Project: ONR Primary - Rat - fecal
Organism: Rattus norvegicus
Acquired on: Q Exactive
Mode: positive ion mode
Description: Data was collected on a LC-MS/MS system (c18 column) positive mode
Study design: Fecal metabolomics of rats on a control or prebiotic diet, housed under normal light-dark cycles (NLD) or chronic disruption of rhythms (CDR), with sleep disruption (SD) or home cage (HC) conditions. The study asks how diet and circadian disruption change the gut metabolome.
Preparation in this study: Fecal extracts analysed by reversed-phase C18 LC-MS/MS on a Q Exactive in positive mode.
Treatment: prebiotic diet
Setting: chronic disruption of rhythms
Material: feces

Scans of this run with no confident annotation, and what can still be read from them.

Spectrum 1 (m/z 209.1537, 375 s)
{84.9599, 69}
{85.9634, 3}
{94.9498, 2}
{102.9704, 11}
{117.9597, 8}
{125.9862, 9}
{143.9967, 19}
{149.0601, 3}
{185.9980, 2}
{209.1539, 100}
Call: Ion formula C13H21O2+; adduct and structure open. This scan alone may not settle the call.

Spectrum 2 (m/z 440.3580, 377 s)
{57.0705, 19} [C4H9+]
{71.0860, 25} [C5H11+]
{85.1015, 31} [C6H13+]
{89.0599, 100} [C4H9O2+]
{133.0862, 47} [C6H13O3+]
{149.0957, 4} [C10H13O+]
{177.1122, 10} [C8H17O4+]
{229.2173, 5} [C14H29O2+]
{283.1747, 5} [C12H27O7+]
{423.3308, 12} [C22H47O7+ (NH3 lost)]
Call: [M+NH4]+ of C22H46O7; a weak lead is CCCCCCCCCCOCCOCCOCCOCCOCCOCCO or something close to it. Class: Organooxygen compounds. Confidence 0.64.
Chance of each structure for C22H46O7 [M+NH4]+: CCCCCCCCCCOCCOCCOCCOCCOCCOCCO, p=0.64; CC(C)CCCCCCCOCCOCCOCCOCCOCCOCCO, p=0.06; none of these, p=0.30

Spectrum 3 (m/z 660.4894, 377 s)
{57.0704, 22} [C4H9+]
{71.0860, 20} [C5H11+]
{73.0650, 5} [C4H9O+]
{85.1015, 20} [C6H13+]
{89.0599, 100} [C4H9O2+]
{91.9130, 6}
{117.0910, 4}
{133.0863, 39} [C6H13O3+]
{177.0321, 3}
{177.1128, 6} [C8H17O4+]
Call: [M+NH4]+ of C32H66O12; a weak lead is CCCCCCCCCCOCCOCCOCCOCCOCCOCCOCCOCCOCCOCCOCCO or something close to it. Class: Organooxygen compounds. Confidence 0.60.
Chance of each structure for C32H66O12 [M+NH4]+: CCCCCCCCCCOCCOCCOCCOCCOCCOCCOCCOCCOCCOCCOCCO, p=0.60; none of these, p=0.40

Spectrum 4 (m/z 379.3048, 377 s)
{57.0705, 28} [C4H9+]
{71.0860, 31} [C5H11+]
{83.0860, 2}
{85.1014, 26} [C6H13+]
{89.0599, 100} [C4H9O2+]
{133.0860, 29} [C6H13O3+]
{239.1488, 2}
{301.2165, 9}
{340.0546, 2}
{379.3015, 2} [C20H43O6+ (precursor)]
Call: [M+H]+ of C20H42O6; a weak lead is 2-[2-[2-[2-(2-decoxyethoxy)ethoxy]ethoxy]ethoxy]ethanol, CCCCCCCCCCOCCOCCOCCOCCOCCO or something close to it. Class: Organooxygen compounds. Confidence 0.62.
Chance of each structure for C20H42O6 [M+H]+: 2-[2-[2-[2-(2-decoxyethoxy)ethoxy]ethoxy]ethoxy]ethanol, CCCCCCCCCCOCCOCCOCCOCCOCCO, p=0.62; CCCCCCC(C)CCOCCOCCOCCOCCOCCO, p=0.03; none of these, p=0.35

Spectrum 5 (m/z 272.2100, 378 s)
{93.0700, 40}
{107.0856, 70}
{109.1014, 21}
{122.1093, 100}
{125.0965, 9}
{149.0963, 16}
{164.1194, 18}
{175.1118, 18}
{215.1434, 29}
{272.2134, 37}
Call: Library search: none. No confident formula. Fragments with one fitting formula: 109.1014 C8H13+, 107.0856 C8H11+, 93.0700 C7H9+.

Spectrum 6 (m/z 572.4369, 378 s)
{57.0705, 22} [C4H9+]
{71.0859, 21} [C5H11+]
{73.0653, 8} [C4H9O+]
{85.1014, 29} [C6H13+]
{87.0443, 5} [C4H7O2+]
{89.0599, 100} [C4H9O2+]
{117.0913, 6} [C6H13O2+]
{133.0861, 45} [C6H13O3+]
{177.1126, 14} [C8H17O4+]
{229.2164, 6} [C14H29O2+]
Call: [M+NH4]+ of C28H58O10; a weak lead is CCCCCCCCCCOCCOCCOCCOCCOCCOCCOCCOCCOCCO or something close to it. Class: Organooxygen compounds. Confidence 0.54.
Chance of each structure for C28H58O10 [M+NH4]+: CCCCCCCCCCOCCOCCOCCOCCOCCOCCOCCOCCOCCO, p=0.54; CC(C)CCCCCCCOCCOCCOCCOCCOCCOCCOCCOCCOCCO, p=0.04; none of these, p=0.42

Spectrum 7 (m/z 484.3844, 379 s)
{57.0705, 19} [C4H9+]
{71.0859, 24} [C5H11+]
{73.0653, 7} [C4H9O+]
{85.1014, 25} [C6H13+]
{89.0599, 100} [C4H9O2+]
{117.0909, 6} [C6H13O2+]
{133.0861, 44} [C6H13O3+]
{177.1124, 16} [C8H17O4+]
{229.2161, 7} [C14H29O2+]
{467.3605, 7}
Call: [M+NH4]+ of C24H50O8; a weak lead is CCCCCCCCCCOCCOCCOCCOCCOCCOCCOCCO or something close to it. Class: Organooxygen compounds. Confidence 0.68.
Chance of each structure for C24H50O8 [M+NH4]+: CCCCCCCCCCOCCOCCOCCOCCOCCOCCOCCO, p=0.68; none of these, p=0.32

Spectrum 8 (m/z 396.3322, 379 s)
{57.0705, 21} [C4H9+]
{71.0860, 25} [C5H11+]
{73.0652, 6} [C4H9O+]
{85.1014, 31} [C6H13+]
{89.0599, 100} [C4H9O2+]
{133.0861, 48} [C6H13O3+]
{177.1121, 9} [C8H17O4+]
{229.2168, 5}
{239.1497, 12} [C10H23O6+]
{379.3057, 19} [C20H43O6+ (NH3 lost)]
Call: [M+NH4]+ of C20H42O6; a weak lead is 2-[2-[2-[2-(2-decoxyethoxy)ethoxy]ethoxy]ethoxy]ethanol, CCCCCCCCCCOCCOCCOCCOCCOCCO or something close to it. Class: Organooxygen compounds. Confidence 0.53.
Chance of each structure for C20H42O6 [M+NH4]+: 2-[2-[2-[2-(2-decoxyethoxy)ethoxy]ethoxy]ethoxy]ethanol, CCCCCCCCCCOCCOCCOCCOCCOCCO, p=0.53; CCCCC(C)CCCCOCCOCCOCCOCCOCCO, p=0.06; CCCCCCC(C)CCOCCOCCOCCOCCOCCO, p=0.05; CC(C)CCCCCCCOCCOCCOCCOCCOCCO, p=0.04; CCCCCC(C)CCCOCCOCCOCCOCCOCCO, p=0.04; none of these, p=0.28
